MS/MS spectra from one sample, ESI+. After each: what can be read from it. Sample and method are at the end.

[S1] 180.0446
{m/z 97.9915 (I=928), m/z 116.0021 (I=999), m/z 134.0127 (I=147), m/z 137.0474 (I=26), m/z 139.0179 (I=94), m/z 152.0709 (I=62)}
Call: Reads as calcium adduct ion (CaC6H10N3O+). (p = 0.79). Elutes at 8.2 min.

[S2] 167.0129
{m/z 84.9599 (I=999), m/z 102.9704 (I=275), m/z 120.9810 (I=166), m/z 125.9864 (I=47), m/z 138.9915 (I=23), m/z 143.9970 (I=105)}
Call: Reads as inorganic or metal-containing ion. (p = 0.80). Elutes at 8.7 min.

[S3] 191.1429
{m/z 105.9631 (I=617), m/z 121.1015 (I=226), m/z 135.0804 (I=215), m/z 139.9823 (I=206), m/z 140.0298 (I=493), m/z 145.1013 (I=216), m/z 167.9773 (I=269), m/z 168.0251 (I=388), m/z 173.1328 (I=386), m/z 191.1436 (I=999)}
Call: Best ion formula, uncertain: C13H19O+. Elutes at 8.7 min.

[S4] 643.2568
{m/z 195.0633 (I=311) (C8H12NaO4+), m/z 213.0745 (I=163) (C8H14NaO5+), m/z 281.1006 (I=481) (C12H18NaO6+), m/z 299.1107 (I=165) (C12H20NaO7+), m/z 367.1364 (I=272) (C16H24NaO8+), m/z 385.1457 (I=124), m/z 453.1742 (I=143) (C20H30NaO10+), m/z 471.1830 (I=70) (C20H32NaO11+), m/z 539.2106 (I=74) (C24H36NaO12+), m/z 643.2558 (I=999) (precursor)}
Call: [M+Na]+ of C28H44O15; best candidate, uncertain: CC(O)CC(=O)OC(C)CC(=O)OC(C)CC(=O)OC(C)CC(=O)OC(C)CC(=O)OC(C)CC(=O)OC(C)CC(=O)O. Class: Carboxylic acids and derivatives. (p = 0.63). Elutes at 8.8 min.
Possible structures for C28H44O15 [M+Na]+ (probability): CC(O)CC(=O)OC(C)CC(=O)OC(C)CC(=O)OC(C)CC(=O)OC(C)CC(=O)OC(C)CC(=O)OC(C)CC(=O)O (63%) | not listed (37%)

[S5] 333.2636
{m/z 81.0701 (I=581) (C6H9+), m/z 85.1014 (I=210) (C6H13+), m/z 95.0856 (I=530) (C7H11+), m/z 109.1014 (I=349) (C8H13+), m/z 113.0962 (I=293) (C7H13O+), m/z 121.1014 (I=235) (C9H13+), m/z 123.1170 (I=234) (C9H15+), m/z 127.1119 (I=206) (C8H15O+), m/z 135.1170 (I=230) (C10H15+), m/z 279.2323 (I=999) (C18H31O2+ (3 H2O lost))}
Call: Ion C18H37O5+, likely [M+H]+ of C18H36O5; structure open. Class: Fatty Acyls. (p = 1.00). Elutes at 9.0 min.
Possible structures for C18H36O5 [M+H]+ (probability): 9,11,12-trihydroxyoctadecanoic acid, CCCCCCC(O)C(O)CC(O)CCCCCCCC(=O)O (9%) | 10,11,12-trihydroxyoctadecanoic acid, CCCCCCC(O)C(O)C(O)CCCCCCCCC(=O)O (6%) | 9,10,12-trihydroxyoctadecanoic acid, CCCCCCC(O)CC(O)C(O)CCCCCCCC(=O)O (5%) | not listed (80%)

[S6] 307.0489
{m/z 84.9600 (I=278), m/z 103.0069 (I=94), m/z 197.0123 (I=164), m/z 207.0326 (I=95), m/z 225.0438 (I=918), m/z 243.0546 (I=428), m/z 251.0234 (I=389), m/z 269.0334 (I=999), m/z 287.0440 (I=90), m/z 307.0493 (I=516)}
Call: Reads as metal adduct ion. (p = 0.87). Elutes at 9.0 min.

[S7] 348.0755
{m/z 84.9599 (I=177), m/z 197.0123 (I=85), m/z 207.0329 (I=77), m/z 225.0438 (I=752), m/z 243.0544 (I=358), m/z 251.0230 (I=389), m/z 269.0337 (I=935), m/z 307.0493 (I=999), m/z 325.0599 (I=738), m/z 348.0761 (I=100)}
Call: Reads as metal adduct ion. (p = 0.64). Elutes at 9.0 min.

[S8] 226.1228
{m/z 84.9598 (I=80), m/z 91.0543 (I=999) (C7H7+), m/z 143.9967 (I=42), m/z 148.0757 (I=82) (C9H10NO+ (C6H6 lost)), m/z 161.9702 (I=28), m/z 162.0075 (I=129), m/z 181.1012 (I=97) (C14H13+ (CH3NO lost)), m/z 226.1227 (I=173) (precursor)}
Call: Best ion formula, uncertain: C15H16NO+. (p = 0.82). Elutes at 9.1 min.

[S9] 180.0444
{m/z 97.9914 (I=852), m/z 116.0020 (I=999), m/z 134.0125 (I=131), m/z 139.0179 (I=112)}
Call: Reads as calcium adduct ion (CaC6H10N3O+). (p = 0.90). Elutes at 9.1 min.

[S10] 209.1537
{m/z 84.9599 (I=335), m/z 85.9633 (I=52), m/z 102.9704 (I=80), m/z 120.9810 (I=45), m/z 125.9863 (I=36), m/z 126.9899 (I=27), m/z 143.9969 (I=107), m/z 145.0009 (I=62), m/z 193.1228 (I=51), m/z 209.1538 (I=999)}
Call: Ion formula C13H21O2+; adduct and structure open. A better scan would help confirm this. Elutes at 9.2 min.

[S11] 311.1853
{m/z 111.0441 (I=51) (C6H7O2+), m/z 153.0547 (I=96) (C8H9O3+), m/z 181.0496 (I=46) (C9H9O4+), m/z 181.1223 (I=32), m/z 191.1068 (I=52) (C12H15O2+), m/z 209.1174 (I=999) (C12H17O3+), m/z 237.1124 (I=655) (C13H17O4+ (C4H10O lost)), m/z 255.1229 (I=109) (C13H19O5+ (C4H8 lost)), m/z 293.1751 (I=47) (C17H25O4+ (H2O lost)), m/z 311.1855 (I=38) (precursor)}
Call: Best ion formula, uncertain: C17H27O5+. (p = 0.83). Elutes at 9.2 min.

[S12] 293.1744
{m/z 111.0442 (I=81) (C6H7O2+), m/z 153.0547 (I=165) (C8H9O3+), m/z 181.0496 (I=320) (C9H9O4+), m/z 191.1067 (I=231) (C12H15O2+), m/z 195.1017 (I=59) (C11H15O3+ (C6H10O lost)), m/z 209.1174 (I=748) (C12H17O3+ (C5H8O lost)), m/z 219.1019 (I=119) (C13H15O3+ (C4H10O lost)), m/z 237.1123 (I=999) (C13H17O4+ (C4H8 lost)), m/z 265.1799 (I=51) (C16H25O3+ (CO lost)), m/z 293.1754 (I=51) (precursor)}
Call: Ion C17H25O4+, likely [M+H]+ of C17H24O4; structure open. (p = 0.84). Elutes at 9.3 min.

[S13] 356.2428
{m/z 153.0546 (I=39), m/z 181.0499 (I=34), m/z 191.1066 (I=26), m/z 209.1174 (I=806) (C12H17O3+), m/z 237.1124 (I=999), m/z 255.1230 (I=329) (C13H19O5+), m/z 293.1751 (I=209) (C17H25O4+ (C2H9NO lost)), m/z 311.1857 (I=488) (C17H27O5+ (C2H7N lost))}
Call: Ion C19H34NO5+, likely [M+NH4]+ of C19H30O5; structure open. (p = 0.87). Elutes at 9.3 min.

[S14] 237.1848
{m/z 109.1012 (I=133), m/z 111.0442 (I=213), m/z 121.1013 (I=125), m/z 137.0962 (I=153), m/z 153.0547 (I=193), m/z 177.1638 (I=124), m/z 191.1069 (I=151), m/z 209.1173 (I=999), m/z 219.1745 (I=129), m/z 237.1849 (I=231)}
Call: Ion C15H25O2+, likely [M+H]+ of C15H24O2; structure open. Much of the strong signal is not assigned to this ion. Elutes at 9.3 min.

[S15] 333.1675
{m/z 98.9843 (I=49), m/z 107.0858 (I=46) (C8H11+), m/z 151.0754 (I=94) (C9H11O2+), m/z 159.1175 (I=51) (C12H15+), m/z 269.1911 (I=49), m/z 287.1163 (I=128), m/z 287.2015 (I=87), m/z 315.1594 (I=48), m/z 315.1964 (I=117), m/z 333.1683 (I=999) (precursor)}
Call: Ion C17H26NaO5+, likely [M+Na]+ of C17H26O5; structure open. (p = 0.77). Elutes at 9.3 min.

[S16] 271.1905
{m/z 93.0700 (I=230) (C7H9+), m/z 95.0856 (I=195) (C7H11+), m/z 107.0856 (I=170) (C8H11+), m/z 119.0856 (I=211) (C9H11+), m/z 121.1013 (I=223) (C9H13+), m/z 133.1013 (I=382) (C10H13+), m/z 189.1639 (I=560) (C14H21+ (CH6O4 lost)), m/z 207.1745 (I=277) (C14H23O+ (CH2O2 + H2O lost)), m/z 235.1695 (I=446) (C15H23O2+ (2 H2O lost)), m/z 271.1908 (I=999) (precursor)}
Call: Ion C15H27O4+, likely [M+H]+ of C15H26O4; structure open. Class: Fatty Acyls. (p = 0.86). Elutes at 9.4 min.

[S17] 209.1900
{m/z 84.9599 (I=999), m/z 95.0856 (I=244) (C7H11+), m/z 102.9704 (I=257), m/z 107.0856 (I=217) (C8H11+), m/z 125.0962 (I=326) (C8H13O+ (C6H12 lost)), m/z 135.1169 (I=286) (C10H15+ (C4H10O lost)), m/z 143.9970 (I=310), m/z 145.0008 (I=169), m/z 153.1277 (I=523) (C10H17O+ (C4H8 lost)), m/z 209.1900 (I=803) (precursor)}
Call: Ion formula C14H25O+; adduct and structure open. (p = 0.97). Elutes at 9.4 min.
Possible structures for C14H26O2 [M+H-H2O]+ (probability): 2,4,7,9-Tetramethyl-5-decyne-4,7-diol, CC(C)CC(C)(O)C#CC(C)(O)CC(C)C (30%) | not listed (70%)

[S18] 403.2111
{m/z 95.0855 (I=198) (C7H11+), m/z 107.0856 (I=175) (C8H11+), m/z 119.0858 (I=175) (C9H11+), m/z 121.1014 (I=219) (C9H13+), m/z 171.1168 (I=201) (C13H15+), m/z 339.1953 (I=216) (C22H27O3+ (CH2O2 + H2O lost)), m/z 339.2329 (I=189), m/z 357.2061 (I=218) (C22H29O4+ (CH2O2 lost)), m/z 385.1954 (I=335), m/z 403.2102 (I=999) (precursor)}
Call: Best ion formula, uncertain: C23H31O6+. (p = 0.89). Elutes at 9.5 min.

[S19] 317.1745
{m/z 81.0700 (I=350) (C6H9+), m/z 95.0857 (I=327) (C7H11+), m/z 171.1172 (I=323) (C13H15+), m/z 213.1641 (I=337) (C16H21+), m/z 217.1228 (I=617) (C14H17O2+), m/z 271.1698 (I=991) (C18H23O2+ (CH2O2 lost)), m/z 282.2144 (I=357), m/z 299.1646 (I=768) (C19H23O3+ (H2O lost)), m/z 299.2012 (I=999), m/z 317.1743 (I=871) (precursor)}
Call: Ion formula C19H25O4+; adduct and structure open. (p = 0.98). Elutes at 9.5 min.
Possible structures for C19H24O4 [M+H]+ (probability): gibberellin A9, C=C1CC23CC1CCC2C12CCCC(C)(C(=O)O1)C2C3C(=O)O (32%) | CC12CCC3C4=C(CCC3(C)C1CCC=C2C(=O)O)COC4=O (9%) | Nagilactone f, CC(C)C1OC(=O)C=C2C1=CC1OC(=O)C3(C)CCCC2(C)C13 (5%) | not listed (54%)

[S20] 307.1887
{m/z 119.0856 (I=53) (C9H11+), m/z 161.1322 (I=58) (C12H17+), m/z 175.1483 (I=77) (C13H19+), m/z 205.1225 (I=249) (C13H17O2+), m/z 215.1794 (I=64) (C16H23+ (H5NaO4 lost)), m/z 217.1946 (I=53), m/z 243.1748 (I=63), m/z 261.1854 (I=240), m/z 289.1801 (I=300), m/z 307.1884 (I=999) (precursor)}
Call: Best ion formula, uncertain: C16H28NaO4+. This ion alone may not settle the call. (p = 0.80). Elutes at 9.5 min.

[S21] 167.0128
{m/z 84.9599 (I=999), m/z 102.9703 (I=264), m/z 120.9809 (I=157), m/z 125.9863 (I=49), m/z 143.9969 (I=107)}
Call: Reads as inorganic or metal-containing ion. (p = 0.80). Elutes at 9.6 min.

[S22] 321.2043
{m/z 81.0702 (I=49) (C6H9+), m/z 95.0859 (I=49) (C7H11+), m/z 121.1011 (I=49) (C9H13+), m/z 159.1173 (I=62) (C12H15+), m/z 229.1953 (I=65) (C17H25+ (H5NaO4 lost)), m/z 257.1902 (I=82), m/z 275.2008 (I=165), m/z 285.1837 (I=60), m/z 303.1957 (I=156), m/z 321.2045 (I=999) (precursor)}
Call: Ion formula C17H30NaO4+; adduct and structure open. This ion alone may not settle the call. (p = 0.91). Elutes at 9.7 min.

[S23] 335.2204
{m/z 81.0702 (I=64) (C6H9+), m/z 95.0493 (I=189) (C6H7O+), m/z 107.0856 (I=114) (C8H11+), m/z 257.1543 (I=95) (C17H21O2+ (C3H10O2 lost)), m/z 271.2069 (I=65) (C19H27O+ (CH2O2 + H2O lost)), m/z 289.2168 (I=109) (C19H29O2+ (CH2O2 lost)), m/z 299.2006 (I=88) (C20H27O2+ (2 H2O lost)), m/z 317.0006 (I=101), m/z 317.2117 (I=152) (C20H29O3+ (H2O lost)), m/z 335.2201 (I=999) (precursor)}
Call: Best ion formula, uncertain: C20H31O4+. A better scan would help confirm this. (p = 0.87). Elutes at 9.9 min.

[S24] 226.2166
{m/z 83.0857 (I=53) (C6H11+), m/z 84.9599 (I=70), m/z 91.0544 (I=119) (C7H7+), m/z 114.9564 (I=64), m/z 116.9720 (I=69), m/z 117.9798 (I=146), m/z 144.1385 (I=861) (C8H18NO+ (C6H10 lost)), m/z 161.9697 (I=209), m/z 162.0075 (I=100), m/z 226.2169 (I=999) (precursor)}
Call: Ion C14H28NO+, likely [M+H]+ of C14H27NO; structure open. (p = 0.82). Elutes at 9.9 min.
Possible structures for C14H27NO [M+H]+ (probability): N-cyclohexyloctanamide, CCCCCCCC(=O)NC1CCCCC1 (9%) | N-cyclohexyl-N-methylheptanamide, CCCCCCC(=O)N(C)C1CCCCC1 (4%) | not listed (87%)

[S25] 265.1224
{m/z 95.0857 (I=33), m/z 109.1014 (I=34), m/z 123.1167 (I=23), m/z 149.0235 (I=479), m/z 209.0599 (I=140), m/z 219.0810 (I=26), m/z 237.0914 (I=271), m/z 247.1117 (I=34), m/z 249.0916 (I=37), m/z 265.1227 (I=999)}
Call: Ion C18H17O2+, likely [M+H]+ of C18H16O2; structure open. Elutes at 9.9 min.

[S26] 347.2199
{m/z 133.1015 (I=47) (C10H13+), m/z 147.1169 (I=52) (C11H15+), m/z 159.1169 (I=54) (C12H15+), m/z 173.1334 (I=52) (C13H17+), m/z 269.1915 (I=52), m/z 283.2061 (I=72), m/z 301.2161 (I=109), m/z 329.1776 (I=50), m/z 329.2119 (I=90), m/z 347.2201 (I=999) (precursor)}
Call: Ion C19H32NaO4+, likely [M+Na]+ of C19H32O4; structure open. A better scan would help confirm this. (p = 0.73). Elutes at 10.0 min.

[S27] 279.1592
{m/z 149.0236 (I=999) (C8H5O3+), m/z 167.0341 (I=62) (C8H7O4+), m/z 219.0574 (I=168)}
Call: Likely Dibutyl phthalate, CCCCOC(=O)c1ccccc1C(=O)OCCCC or a close isomer (C16H22O4, [M+H]+). Class: Benzene and substituted derivatives. (p = 0.81). Elutes at 10.2 min.
Possible structures for C16H22O4 [M+H]+ (probability): Dibutyl phthalate, CCCCOC(=O)c1ccccc1C(=O)OCCCC (81%) | Diisobutyl phthalate, CC(C)COC(=O)c1ccccc1C(=O)OCC(C)C (6%) | not listed (13%)

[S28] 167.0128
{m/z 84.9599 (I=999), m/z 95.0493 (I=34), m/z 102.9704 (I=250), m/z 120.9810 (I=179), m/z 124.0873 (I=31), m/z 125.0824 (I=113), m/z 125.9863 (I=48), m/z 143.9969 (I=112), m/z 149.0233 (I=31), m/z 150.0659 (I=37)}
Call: Reads as inorganic or metal-containing ion. (p = 0.80). Elutes at 10.2 min.

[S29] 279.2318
{m/z 95.0857 (I=201) (C7H11+), m/z 109.1013 (I=443) (C8H13+), m/z 121.1012 (I=222) (C9H13+), m/z 137.0963 (I=902) (C9H13O+), m/z 139.1119 (I=209) (C9H15O+), m/z 149.0235 (I=253), m/z 149.1325 (I=187) (C11H17+), m/z 219.0573 (I=999), m/z 223.0759 (I=252), m/z 279.2320 (I=896) (precursor)}
Call: Ion formula C18H31O2+; adduct and structure open. (p = 0.99). Elutes at 10.3 min.

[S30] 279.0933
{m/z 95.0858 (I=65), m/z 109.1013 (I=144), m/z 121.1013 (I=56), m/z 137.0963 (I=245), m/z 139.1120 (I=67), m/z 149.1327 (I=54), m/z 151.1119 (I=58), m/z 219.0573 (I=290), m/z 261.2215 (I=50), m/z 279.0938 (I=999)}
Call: Ion formula C18H16OP+; adduct and structure open. A better scan would help confirm this. Elutes at 10.3 min.

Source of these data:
Source given for the study: environmental samples
MS platform: Q Exactive
Method: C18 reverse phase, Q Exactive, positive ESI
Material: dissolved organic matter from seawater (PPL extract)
Extract: solid phase extraction (PPL), methanol
Title: Lab ETNP 2017 and 2018
